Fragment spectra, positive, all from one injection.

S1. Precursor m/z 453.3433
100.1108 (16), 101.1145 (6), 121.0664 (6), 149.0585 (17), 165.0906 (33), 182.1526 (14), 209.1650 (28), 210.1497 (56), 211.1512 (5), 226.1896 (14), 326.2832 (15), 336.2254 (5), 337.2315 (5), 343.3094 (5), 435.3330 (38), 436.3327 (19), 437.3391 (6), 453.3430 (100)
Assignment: Composition C24H45N4O4+; not identified further. Class: Lactams. Retention time: 203 s.
Peak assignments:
- m/z 453.3430 precursor
- m/z 435.3330 C24H43N4O3+ loss of H2O
- m/z 343.3094 C23H39N2+
- m/z 336.2254 C18H30N3O3+
- m/z 326.2832 C23H36N+
- m/z 226.1896 C12H24N3O+
- m/z 209.1650 C12H21N2O+
- m/z 182.1526 C11H20NO+
- m/z 165.0906 C10H13O2+
- m/z 149.0585 C9H9O2+
- m/z 100.1108 C6H14N+

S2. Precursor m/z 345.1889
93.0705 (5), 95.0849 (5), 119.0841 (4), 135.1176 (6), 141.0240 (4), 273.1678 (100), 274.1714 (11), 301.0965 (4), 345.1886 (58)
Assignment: Ion C15H30NaO7+, likely [M+Na]+ of C15H30O7; structure open. A better scan would help confirm this. Retention time: 224 s.
Structure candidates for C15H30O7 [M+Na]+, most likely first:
- CCCCOCCOCCOCCOCCOCCC(=O)O (0.19)
- CC(O)COC(C)COC(C)COC(C)COCCC(=O)O (0.05)
- CC(O)COC(C)COC(C)COC(C)COC(C)C(=O)O (in silico) (0.04)
- something else (0.72)
Peak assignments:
- m/z 345.1886 precursor
- m/z 273.1678 C14H25O5+ loss of CH5NaO2
- m/z 95.0849 C7H11+

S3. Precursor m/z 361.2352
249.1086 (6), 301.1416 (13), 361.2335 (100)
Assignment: Best ion formula, uncertain: C20H34NaO4+. A better scan would help confirm this. Retention time: 408 s.

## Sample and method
Species: Homo sapiens
Acquired on: maXis
Study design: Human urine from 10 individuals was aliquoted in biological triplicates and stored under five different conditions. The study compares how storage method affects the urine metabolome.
Treatment: storage in fridge for 24 hours
Material: urine
Title: Urine Storage Study 5.16.22
Keywords: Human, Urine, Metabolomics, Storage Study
